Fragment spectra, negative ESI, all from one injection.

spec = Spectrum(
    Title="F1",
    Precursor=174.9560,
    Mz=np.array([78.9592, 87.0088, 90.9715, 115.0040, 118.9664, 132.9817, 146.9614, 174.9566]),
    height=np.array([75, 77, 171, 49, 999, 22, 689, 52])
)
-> Reads as calcium adduct ion (CaC3H3O6-). Observed at 295 s. CE 60.

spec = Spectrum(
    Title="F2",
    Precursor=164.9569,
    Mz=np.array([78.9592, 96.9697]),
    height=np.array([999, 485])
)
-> CH3NaO6P-; most likely CH5O6P as [M+Na-2H]-. No structure assigned. This ion alone may not settle the call. Observed at 290 s. CE 60.
Fragment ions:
  78.9592 O3P- loss of CH3NaO3
  96.9697 H2O4P- loss of CHNaO2

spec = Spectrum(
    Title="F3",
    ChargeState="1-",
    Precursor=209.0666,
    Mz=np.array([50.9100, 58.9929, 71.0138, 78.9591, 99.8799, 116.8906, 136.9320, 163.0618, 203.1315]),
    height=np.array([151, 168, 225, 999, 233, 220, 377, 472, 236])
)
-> The ion is C7H13O7-. Some main peaks are unassigned, so the spectrum may be mixed. Observed at 312 s. CE 60.

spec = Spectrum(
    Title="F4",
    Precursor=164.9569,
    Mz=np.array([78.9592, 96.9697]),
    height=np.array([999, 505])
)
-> [M+Na-2H]- of CH5O6P; a weak lead is dihydroxymethyl dihydrogen phosphate, O=P(O)(O)OC(O)O or something close to it. This ion alone may not settle the call. Observed at 299 s. CE 60.
Fragment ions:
  78.9592 O3P- loss of CH3NaO3
  96.9697 H2O4P- loss of CHNaO2

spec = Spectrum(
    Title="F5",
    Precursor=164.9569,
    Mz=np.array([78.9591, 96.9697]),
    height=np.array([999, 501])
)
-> CH3NaO6P-; most likely CH5O6P as [M+Na-2H]-. No structure assigned. This ion alone may not settle the call. Observed at 281 s. CE 60.
Fragment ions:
  78.9591 O3P- loss of CH3NaO3
  96.9697 H2O4P- loss of CHNaO2

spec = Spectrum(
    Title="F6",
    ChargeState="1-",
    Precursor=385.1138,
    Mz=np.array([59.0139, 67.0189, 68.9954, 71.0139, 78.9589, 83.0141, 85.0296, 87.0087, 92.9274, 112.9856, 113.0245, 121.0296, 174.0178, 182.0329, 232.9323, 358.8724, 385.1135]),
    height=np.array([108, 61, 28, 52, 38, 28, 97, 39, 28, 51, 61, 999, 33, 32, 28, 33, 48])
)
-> [M-H]- of C17H22O10; a weak lead is COC1C(C(=O)O)OC(OCC(O)COC(=O)c2ccccc2)C(O)C1O or something close to it. Likely class: Organooxygen compounds. Observed at 307 s. CE 60.
Fragment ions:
  59.0139 C2H3O2-
  67.0189 C4H3O-
  71.0139 C3H3O2-
  85.0296 C4H5O2-
  113.0245 C5H5O3-
  121.0296 C7H5O2-
  385.1135 precursor

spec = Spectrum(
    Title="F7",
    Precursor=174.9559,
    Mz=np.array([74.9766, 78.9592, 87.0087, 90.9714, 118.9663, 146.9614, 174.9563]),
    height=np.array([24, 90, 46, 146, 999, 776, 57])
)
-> Reads as calcium adduct ion (CaC3H3O6-). Observed at 286 s. CE 60.

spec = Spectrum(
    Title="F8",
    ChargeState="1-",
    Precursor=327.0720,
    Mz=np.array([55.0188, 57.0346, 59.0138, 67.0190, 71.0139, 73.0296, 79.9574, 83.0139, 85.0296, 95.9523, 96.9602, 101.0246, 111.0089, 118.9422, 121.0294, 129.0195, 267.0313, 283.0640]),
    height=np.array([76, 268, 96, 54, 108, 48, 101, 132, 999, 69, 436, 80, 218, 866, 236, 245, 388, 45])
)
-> C14H15O9-; most likely C14H16O9 as [M-H]-. No structure assigned. Observed at 277 s. CE 60.
Fragment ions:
  55.0188 C3H3O-
  57.0346 C3H5O-
  59.0138 C2H3O2-
  67.0190 C4H3O-
  71.0139 C3H3O2-
  73.0296 C3H5O2-
  83.0139 C4H3O2-
  85.0296 C4H5O2-
  101.0246 C4H5O3-
  111.0089 C5H3O3-
  121.0294 C7H5O2-
  129.0195 C5H5O4-

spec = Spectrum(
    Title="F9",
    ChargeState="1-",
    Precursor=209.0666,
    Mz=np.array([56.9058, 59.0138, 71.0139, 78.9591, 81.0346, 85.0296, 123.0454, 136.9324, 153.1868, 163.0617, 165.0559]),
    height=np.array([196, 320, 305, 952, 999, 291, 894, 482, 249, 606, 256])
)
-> The ion is C7H13O7-. Observed at 303 s. CE 60.

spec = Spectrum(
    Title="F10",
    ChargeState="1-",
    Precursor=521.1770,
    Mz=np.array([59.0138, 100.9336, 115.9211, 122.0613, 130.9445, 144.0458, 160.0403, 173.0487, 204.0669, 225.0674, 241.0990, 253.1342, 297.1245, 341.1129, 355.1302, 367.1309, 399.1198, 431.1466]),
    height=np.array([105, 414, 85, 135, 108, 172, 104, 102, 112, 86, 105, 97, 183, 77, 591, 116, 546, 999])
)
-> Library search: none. Formula candidates: C24H29N2O11- 0.52. If right, neutral C24H30N2O11, [M-H]-. Assuming C24H29N2O11-: peaks explained: 431.1466 C21H23N2O8-, 399.1198 C20H19N2O7-, 367.1309 C20H19N2O5-, 355.1302 C19H19N2O5-, 297.1245 C17H17N2O3-, 253.1342 C16H17N2O-, 241.0990 C14H13N2O2-, 225.0674 C13H9N2O2-, 204.0669 C11H10NO3-, 160.0403 C9H6NO2-, 144.0458 C9H6NO-, 122.0613 C7H8NO-, 59.0138 C2H3O2-. Observed at 313 s. CE 60.

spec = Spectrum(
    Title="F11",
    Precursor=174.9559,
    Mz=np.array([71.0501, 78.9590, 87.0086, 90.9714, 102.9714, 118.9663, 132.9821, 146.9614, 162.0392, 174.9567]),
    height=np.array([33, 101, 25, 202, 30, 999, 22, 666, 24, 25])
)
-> Reads as calcium adduct ion (CaC3H3O6-). Observed at 277 s. CE 60.

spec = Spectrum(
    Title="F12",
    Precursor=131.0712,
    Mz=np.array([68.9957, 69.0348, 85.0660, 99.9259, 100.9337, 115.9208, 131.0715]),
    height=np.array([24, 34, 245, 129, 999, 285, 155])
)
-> Reads as inorganic or metal-containing ion. Observed at 305 s. CE 60.

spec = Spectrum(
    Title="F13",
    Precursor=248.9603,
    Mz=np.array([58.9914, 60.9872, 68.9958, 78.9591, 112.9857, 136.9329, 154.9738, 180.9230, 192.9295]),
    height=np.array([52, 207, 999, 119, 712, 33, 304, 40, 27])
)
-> Reads as inorganic or metal-containing ion. Observed at 300 s. CE 60.

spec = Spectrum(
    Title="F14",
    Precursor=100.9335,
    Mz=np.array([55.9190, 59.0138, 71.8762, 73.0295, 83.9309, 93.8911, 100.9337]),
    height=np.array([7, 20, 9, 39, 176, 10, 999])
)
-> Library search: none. Formula: undetermined. Observed at 299 s. CE 60.

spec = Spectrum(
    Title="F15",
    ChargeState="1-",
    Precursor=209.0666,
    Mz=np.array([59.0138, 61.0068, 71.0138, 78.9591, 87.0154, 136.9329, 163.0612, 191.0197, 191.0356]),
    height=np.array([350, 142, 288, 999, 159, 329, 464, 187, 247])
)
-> The ion is C7H13O7-. Some main peaks are unassigned, so the spectrum may be mixed. Observed at 294 s. CE 60.

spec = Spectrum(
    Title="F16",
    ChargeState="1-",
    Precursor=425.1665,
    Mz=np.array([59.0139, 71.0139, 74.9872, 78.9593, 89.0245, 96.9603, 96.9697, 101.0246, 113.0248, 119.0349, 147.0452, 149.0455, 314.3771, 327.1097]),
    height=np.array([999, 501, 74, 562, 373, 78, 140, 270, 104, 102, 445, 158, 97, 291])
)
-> The ion is C17H29O12-. This scan alone may not settle the call. Observed at 291 s. CE 60.
Fragment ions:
  59.0139 C2H3O2-
  71.0139 C3H3O2-
  89.0245 C3H5O3-
  101.0246 C4H5O3-
  113.0248 C5H5O3-
  119.0349 C4H7O4-
  147.0452 C9H7O2-
  149.0455 C5H9O5-
  327.1097 C15H19O8- loss of C2H10O4

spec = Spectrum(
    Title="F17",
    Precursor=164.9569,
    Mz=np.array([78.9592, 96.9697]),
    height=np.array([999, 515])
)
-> [M+Na-2H]- of CH5O6P; a weak lead is dihydroxymethyl dihydrogen phosphate, O=P(O)(O)OC(O)O or something close to it. This ion alone may not settle the call. Observed at 308 s. CE 60.
Fragment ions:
  78.9592 O3P- loss of CH3NaO3
  96.9697 H2O4P- loss of CHNaO2

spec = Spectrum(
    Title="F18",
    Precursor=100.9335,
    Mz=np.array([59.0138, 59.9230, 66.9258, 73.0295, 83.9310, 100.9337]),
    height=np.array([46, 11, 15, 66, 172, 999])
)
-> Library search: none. Formula: undetermined. Observed at 281 s. CE 60.

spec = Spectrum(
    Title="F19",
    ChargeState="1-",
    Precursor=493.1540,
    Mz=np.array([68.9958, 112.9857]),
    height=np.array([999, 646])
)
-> C18H28F3O12-; most likely C16H28O10 as [M+CF3COO]-. No structure assigned. This ion alone may not settle the call. Observed at 273 s. CE 60.
Fragment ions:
  68.9958 CF3-
  112.9857 C2F3O2-

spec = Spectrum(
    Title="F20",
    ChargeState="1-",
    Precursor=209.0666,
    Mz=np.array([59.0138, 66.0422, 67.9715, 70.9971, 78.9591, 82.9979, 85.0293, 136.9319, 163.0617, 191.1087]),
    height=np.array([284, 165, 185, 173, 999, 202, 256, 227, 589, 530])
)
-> The ion is C7H13O7-. Some main peaks are unassigned, so the spectrum may be mixed. Observed at 285 s. CE 60.

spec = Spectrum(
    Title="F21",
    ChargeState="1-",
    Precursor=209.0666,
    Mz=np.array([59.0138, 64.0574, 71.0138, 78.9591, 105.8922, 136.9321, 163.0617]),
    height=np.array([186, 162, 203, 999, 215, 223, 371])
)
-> The ion is C7H13O7-. This scan alone may not settle the call. Some main peaks are unassigned, so the spectrum may be mixed. Observed at 276 s. CE 60.

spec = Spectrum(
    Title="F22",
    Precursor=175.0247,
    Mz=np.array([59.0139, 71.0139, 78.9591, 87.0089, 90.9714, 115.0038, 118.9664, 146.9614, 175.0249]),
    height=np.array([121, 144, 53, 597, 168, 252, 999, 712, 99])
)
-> The ion is C6H7O6-. Some main peaks are unassigned, so the spectrum may be mixed. The spectrum may be mixed. Observed at 312 s. CE 60.

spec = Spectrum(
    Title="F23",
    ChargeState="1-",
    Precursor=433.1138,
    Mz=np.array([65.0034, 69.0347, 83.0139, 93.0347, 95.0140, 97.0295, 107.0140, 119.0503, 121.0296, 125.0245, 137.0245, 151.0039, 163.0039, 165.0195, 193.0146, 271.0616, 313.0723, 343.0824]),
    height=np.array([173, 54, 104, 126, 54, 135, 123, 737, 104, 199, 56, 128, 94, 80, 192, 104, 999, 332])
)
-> Likely 8-C-Glucosylnaringenin, O=C1CC(c2ccc(O)cc2)Oc2c1c(O)cc(O)c2C1OC(CO)C(O)C(O)C1O or a close isomer (C21H22O10, [M-H]-). Likely class: Flavonoids. Observed at 318 s. CE 60.
Fragment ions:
  65.0034 C4HO-
  69.0347 C4H5O-
  83.0139 C4H3O2-
  93.0347 C6H5O-
  95.0140 C5H3O2-
  97.0295 C5H5O2-
  119.0503 C8H7O-
  121.0296 C7H5O2-
  125.0245 C6H5O3-
  137.0245 C7H5O3-
  165.0195 C8H5O4-
  193.0146 C9H5O5-
  271.0616 C15H11O5-
  313.0723 C17H13O6-
  343.0824 C18H15O7- loss of C3H6O3
Chance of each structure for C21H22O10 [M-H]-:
  Hemiphloin, O=C1CC(c2ccc(O)cc2)Oc2cc(O)c(C3OC(CO)C(O)C(O)C3O)c(O)c21: 17%
  8-C-Glucosylnaringenin, O=C1CC(c2ccc(O)cc2)Oc2c1c(O)cc(O)c2C1OC(CO)C(O)C(O)C1O: 13%
  something else: 70%

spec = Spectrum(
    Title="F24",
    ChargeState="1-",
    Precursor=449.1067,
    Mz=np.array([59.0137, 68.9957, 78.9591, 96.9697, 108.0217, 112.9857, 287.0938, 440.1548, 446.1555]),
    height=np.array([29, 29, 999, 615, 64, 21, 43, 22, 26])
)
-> Best ion formula, uncertain: C14H26O14P-. Observed at 295 s. CE 60.
Fragment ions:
  78.9591 O3P-
  96.9697 H2O4P-

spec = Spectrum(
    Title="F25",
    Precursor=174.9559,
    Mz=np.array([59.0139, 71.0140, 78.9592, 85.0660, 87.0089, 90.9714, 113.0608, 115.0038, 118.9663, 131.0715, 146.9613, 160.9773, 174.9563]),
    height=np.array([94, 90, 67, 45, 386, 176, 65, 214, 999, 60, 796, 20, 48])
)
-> Reads as calcium adduct ion (CaC3H3O6-). Observed at 304 s. CE 60.

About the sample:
Source: Quercus ilex
MS platform: Thermo Q Exactive Orbitrap
Method: negative mode
Treatment: combined stress (P. cinnamomi inoculation plus drought)
Time: day 12
Material: leaf
Sample: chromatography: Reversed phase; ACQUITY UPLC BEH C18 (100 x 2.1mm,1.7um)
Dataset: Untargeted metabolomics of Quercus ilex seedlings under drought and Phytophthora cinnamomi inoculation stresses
